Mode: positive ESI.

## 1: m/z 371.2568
strong (>30%): 211.1482 [C16H19+] 159.1169 [C12H15+] 147.1170 [C11H15+] 133.1011 [C10H13+] 145.1007 [C11H13+] 252.1862 [C19H24+•] 355.2605 173.1338 [C13H17+] 157.1012 [C12H13+] 199.1500 353.2458 [C24H33O2+ loss of H2O] 161.1338 [C12H17+] 143.0856 [C11H11+] 197.1309
Result: The ion is C24H35O3+. Class: Steroids and steroid derivatives. A better scan would help confirm this. tR 2.3 min.

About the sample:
Species: Mus musculus
Instrument: impact
Genotype: ApoE knockout
Material: feces
Data set: ApoE-Knockout Mice Hypoxia Antibiotics
Tags: Fecal, Mouse, Hypoxia
Accession: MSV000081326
